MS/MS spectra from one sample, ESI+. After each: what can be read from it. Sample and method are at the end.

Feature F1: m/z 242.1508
69.0703, 135 C5H9+;
70.0655, 169 C4H8N+;
72.0811, 203 C4H10N+;
83.0603, 99 C4H7N2+;
84.0445, 106 C4H6NO+;
84.0809, 233 C5H10N+;
86.0965, 999 C5H12N+;
110.0713, 310 C5H8N3+;
111.0441, 100 C6H7O2+;
123.0442, 127 C7H7O2+;
129.1026, 118 C6H13N2O+;
141.1018, 93 C7H13N2O+;
153.0655, 125 C7H9N2O2+;
155.0340, 132;
171.0766, 221 C7H11N2O3+;
183.0285, 149;
225.1598, 458;
242.1516, 136 C11H20N3O3+ precursor
What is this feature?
Ion formula probably C11H20N3O3+. Likely class: Carboxylic acids and derivatives. A better scan would help confirm this. Estimated probability 0.88. RT = 0.8 min.
Ranked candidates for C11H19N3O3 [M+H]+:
  CC(C)CC1NC(=O)C(CCC(N)=O)NC1=O 0.12
  other 0.88

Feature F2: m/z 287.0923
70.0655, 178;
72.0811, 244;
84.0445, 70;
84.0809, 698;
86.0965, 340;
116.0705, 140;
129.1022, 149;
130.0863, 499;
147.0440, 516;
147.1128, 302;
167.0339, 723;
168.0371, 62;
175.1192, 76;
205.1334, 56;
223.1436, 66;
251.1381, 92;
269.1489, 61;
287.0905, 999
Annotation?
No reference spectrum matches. No formula scored well. Fragments with one fitting formula: 147.1128 C6H15N2O2+, 116.0705 C5H10NO2+, 86.0965 C5H12N+, 84.0809 C5H10N+, 84.0445 C4H6NO+, 72.0811 C4H10N+, 70.0655 C4H8N+. RT = 0.8 min

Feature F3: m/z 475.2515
60.0449, 172 C2H6NO+;
70.0654, 512 C4H8N+;
72.0811, 899 C4H10N+;
74.0603, 190 C3H8NO+;
84.0446, 385 C4H6NO+;
84.0811, 218 C5H10N+;
86.0966, 999 C5H12N+;
101.0711, 419 C4H9N2O+;
102.0549, 176 C4H8NO2+;
110.0714, 240 C5H8N3+;
116.0706, 187 C5H10NO2+;
173.0923, 213 C7H13N2O3+;
187.1443, 336 C9H19N2O2+;
189.0870, 267 C7H13N2O4+;
201.1229, 183 C9H17N2O3+;
216.0980, 178 C8H14N3O4+;
242.1503, 316 C11H20N3O3+;
244.1298, 218 C10H18N3O4+
Best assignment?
Ion formula probably C19H35N6O8+. A better scan would help confirm this. Estimated probability 0.72. RT = 0.9 min

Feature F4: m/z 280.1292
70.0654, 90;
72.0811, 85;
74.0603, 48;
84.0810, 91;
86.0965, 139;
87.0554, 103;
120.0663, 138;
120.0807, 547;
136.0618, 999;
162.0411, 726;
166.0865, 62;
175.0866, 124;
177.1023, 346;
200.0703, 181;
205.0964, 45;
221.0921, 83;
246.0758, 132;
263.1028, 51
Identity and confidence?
Composition C13H18N3O4+; not identified further. RT = 0.9 min

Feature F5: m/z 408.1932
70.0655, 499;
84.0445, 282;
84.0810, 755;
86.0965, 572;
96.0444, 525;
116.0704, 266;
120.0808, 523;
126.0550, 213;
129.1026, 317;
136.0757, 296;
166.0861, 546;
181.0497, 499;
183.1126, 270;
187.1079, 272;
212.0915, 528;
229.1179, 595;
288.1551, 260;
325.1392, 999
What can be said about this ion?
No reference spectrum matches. No formula scored well. Fragments with one fitting formula: 129.1026 C6H13N2O+, 120.0808 C8H10N+, 116.0704 C5H10NO2+, 86.0965 C5H12N+, 84.0810 C5H10N+, 84.0445 C4H6NO+, 70.0655 C4H8N+. RT = 0.9 min

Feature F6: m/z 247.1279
69.0702, 111 C5H9+;
70.0290, 109 C3H4NO+;
70.0655, 240 C4H8N+;
72.0811, 128 C4H10N+;
84.0809, 112 C5H10N+;
86.0965, 999 C5H12N+;
88.0394, 359 C3H6NO2+;
112.0867, 146;
132.1019, 602 C6H14NO2+;
141.1021, 178 C7H13N2O+;
166.0864, 370 C9H12NO2+;
176.9666, 108;
183.1130, 93 C9H15N2O2+;
187.1084, 84 C8H15N2O3+;
201.1232, 670 C9H17N2O3+;
212.0916, 332 C10H14NO4+;
229.1177, 85 C10H17N2O4+;
247.1287, 87 C10H19N2O5+ precursor
Annotation?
C10H19N2O5+; most likely C10H18N2O5 as [M+H]+. No structure assigned. Likely class: Carboxylic acids and derivatives. Estimated probability 0.99. RT = 0.8 min.
Ranked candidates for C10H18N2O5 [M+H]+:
  Asp-Ile, CCC(C)C(NC(=O)C(N)CC(=O)O)C(=O)O 0.30
  aspartylleucine, CC(C)CC(NC(=O)C(N)CC(=O)O)C(=O)O 0.18
  other 0.52

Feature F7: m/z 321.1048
70.0655, 101 C4H8N+;
72.0811, 77 C4H10N+;
84.0809, 129 C5H10N+;
86.0965, 157 C5H12N+;
116.0705, 152 C5H10NO2+;
129.1022, 129 C6H13N2O+;
143.0813, 87 C6H11N2O2+;
145.0281, 62 C9H5O2+;
146.0602, 62 C9H8NO+;
161.0920, 76 C6H13N2O3+;
177.0547, 476 C10H9O3+;
189.0867, 64 C7H13N2O4+;
248.1276, 70;
261.0842, 548 C11H14N2NaO4+;
262.0874, 58;
267.1334, 63;
303.1333, 92;
321.1054, 999 C13H18N2NaO6+ precursor
Which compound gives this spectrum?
Ion formula probably C13H18N2NaO6+. This ion alone may not settle the call. Estimated probability 0.70. RT = 0.8 min

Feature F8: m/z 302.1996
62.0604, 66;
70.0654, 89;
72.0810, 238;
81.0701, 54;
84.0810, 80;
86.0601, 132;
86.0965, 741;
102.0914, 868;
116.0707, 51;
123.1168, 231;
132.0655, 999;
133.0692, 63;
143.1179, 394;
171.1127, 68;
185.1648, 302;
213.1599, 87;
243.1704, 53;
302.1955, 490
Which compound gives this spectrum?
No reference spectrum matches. No formula scored well. Fragments with one fitting formula: 123.1168 C9H15+, 86.0965 C5H12N+, 86.0601 C4H8NO+, 84.0810 C5H10N+, 81.0701 C6H9+, 72.0810 C4H10N+, 70.0654 C4H8N+, 62.0604 C2H8NO+. RT = 0.8 min

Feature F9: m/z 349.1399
70.0655, 213 C4H8N+;
72.0810, 151 C4H10N+;
74.0603, 175 C3H8NO+;
84.0445, 170 C4H6NO+;
84.0809, 248 C5H10N+;
86.0965, 999 C5H12N+;
130.0651, 170 C9H8N+;
130.0864, 156 C6H12NO2+;
144.0807, 180 C10H10N+;
146.0598, 208 C9H8NO+;
156.0810, 186 C11H10N+;
188.0703, 378 C11H10NO2+;
201.1232, 767 C9H17N2O3+;
217.1371, 174;
229.0971, 354 C13H13N2O2+;
229.1189, 160 C10H17N2O4+;
332.1122, 240 C17H18NO6+;
349.1389, 213 C17H21N2O6+ precursor
Which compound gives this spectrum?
C17H21N2O6+; most likely C17H20N2O6 as [M+H]+. No structure assigned. Likely class: Carboxylic acids and derivatives. Estimated probability 0.77. RT = 0.8 min.
Ranked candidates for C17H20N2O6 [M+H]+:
  O=C(O)CCCC(NC(Cc1c[nH]c2ccccc12)C(=O)O)C(=O)O 0.30
  CC(=O)OC(C)C(NC(Cc1c[nH]c2ccccc12)C(=O)O)C(=O)O 0.04
  other 0.66

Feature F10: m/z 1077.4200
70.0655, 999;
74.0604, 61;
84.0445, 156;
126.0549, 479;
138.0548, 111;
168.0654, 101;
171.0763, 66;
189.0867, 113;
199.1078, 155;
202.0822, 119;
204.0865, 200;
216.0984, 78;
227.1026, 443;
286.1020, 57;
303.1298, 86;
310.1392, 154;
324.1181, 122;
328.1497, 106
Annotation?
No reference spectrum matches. No formula scored well. Fragments with one fitting formula: 171.0763 C7H11N2O3+, 84.0445 C4H6NO+, 74.0604 C3H8NO+, 70.0655 C4H8N+. RT = 0.9 min

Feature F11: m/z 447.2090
70.0655, 231 C4H8N+;
72.0810, 999 C4H10N+;
84.0444, 195 C4H6NO+;
84.0810, 237 C5H10N+;
86.0966, 884 C5H12N+;
102.0551, 137 C4H8NO2+;
116.0706, 120 C5H10NO2+;
120.0808, 141 C8H10N+;
130.0497, 128 C5H8NO3+;
140.0680, 126;
143.1178, 137 C7H15N2O+;
144.0808, 834 C10H10N+;
148.0605, 160 C5H10NO4+;
187.0722, 118 C7H11N2O4+;
187.1080, 341 C8H15N2O3+;
201.1235, 259 C9H17N2O3+;
215.1023, 201 C9H15N2O4+;
233.1132, 265 C9H17N2O5+
Best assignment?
C18H31N4O9+; most likely C18H30N4O9 as [M+H]+. No structure assigned. A better scan would help confirm this. Estimated probability 0.74. RT = 0.8 min

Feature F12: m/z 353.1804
70.0655, 172 C4H8N+;
72.0810, 249 C4H10N+;
84.0445, 123 C4H6NO+;
84.0809, 300 C5H10N+;
86.0965, 309 C5H12N+;
110.0713, 88 C5H8N3+;
114.0663, 100 C4H8N3O+;
120.0808, 543 C8H10N+;
130.0861, 99 C6H12NO2+;
136.0758, 181 C8H10NO+;
146.0594, 144 C9H8NO+;
155.0426, 311 C4H8N2NaO3+;
162.0550, 306 C9H8NO2+;
190.0500, 94 C10H8NO3+;
191.1182, 150 C11H15N2O+;
254.1110, 782 C9H17N3NaO4+;
255.1141, 90;
353.1793, 999 C14H26N4NaO5+ precursor
Annotation?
Tentatively Asn-Val-Val, CC(C)C(NC(=O)C(NC(=O)C(N)CC(N)=O)C(C)C)C(=O)O or a related isomer (C14H26N4O5, [M+Na]+). This ion alone may not settle the call. Estimated probability 0.51. RT = 0.8 min

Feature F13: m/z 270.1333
76.0218, 154;
85.0649, 113 C5H9O+;
88.0394, 52 C3H6NO2+;
106.0652, 49 C7H8N+;
121.0760, 85;
122.0270, 54;
132.0114, 49;
138.0372, 39;
140.0705, 259 C7H10NO2+;
148.0392, 181 C8H6NO2+;
162.0372, 66;
183.1491, 42;
211.1441, 141;
224.1282, 271 C12H18NO3+;
225.0693, 292;
225.1313, 41;
226.0726, 52;
270.1332, 999 C13H20NO5+ precursor
Annotation?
Ion formula probably C13H20NO5+. A better scan would help confirm this. Estimated probability 0.80. RT = 0.9 min

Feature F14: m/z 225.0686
70.0655, 479 C4H8N+;
76.0218, 960 C2H6NS+;
93.0700, 617 C7H9+;
94.0652, 748 C6H8N+;
121.0649, 409 C8H9O+;
121.0759, 718 C7H9N2+;
121.0842, 459;
136.0757, 621 C8H10NO+;
137.0709, 791 C7H9N2O+;
138.0374, 330 C7H8NS+;
149.0712, 319 C8H9N2O+;
152.0709, 332 C8H10NO2+;
162.0371, 458 C9H8NS+;
165.0547, 939;
180.0655, 921;
182.0808, 353;
183.0763, 342;
225.0692, 999 C10H13N2O2S+ precursor
Best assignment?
C10H13N2O2S+; most likely C10H12N2O2S as [M+H]+. No structure assigned. A better scan would help confirm this. Estimated probability 0.72. RT = 0.9 min

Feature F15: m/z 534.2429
70.0291, 125 C3H4NO+;
70.0655, 441 C4H8N+;
72.0811, 638 C4H10N+;
84.0445, 140 C4H6NO+;
86.0965, 999 C5H12N+;
102.0549, 327 C4H8NO2+;
110.0715, 123 C5H8N3+;
116.0704, 262 C5H10NO2+;
127.0498, 137 C5H7N2O2+;
132.1018, 253 C6H14NO2+;
145.0607, 121 C5H9N2O3+;
169.0972, 446 C8H13N2O2+;
173.0560, 299 C6H9N2O4+;
185.0559, 155 C7H9N2O4+;
229.1552, 137 C11H21N2O3+;
243.1704, 380 C12H23N2O3+;
516.2305, 120 C21H34N5O10+;
534.2396, 385 C21H36N5O11+ precursor
Annotation?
C21H36N5O11+; most likely C21H35N5O11 as [M+H]+. No structure assigned. A better scan would help confirm this. Estimated probability 0.89. RT = 0.8 min

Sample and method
Organism or sample type: Mus musculus
Instrument: Q Exactive
Study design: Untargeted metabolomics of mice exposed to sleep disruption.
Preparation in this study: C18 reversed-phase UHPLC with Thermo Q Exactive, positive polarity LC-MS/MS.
Run details: strain: C57BL/6N; method: C18 reversed-phase UHPLC, positive mode, Q Exactive; treatment: sleep disruption (group not specified)
Project: ONR MouseStudy
Keywords: Sleep disruption
Repository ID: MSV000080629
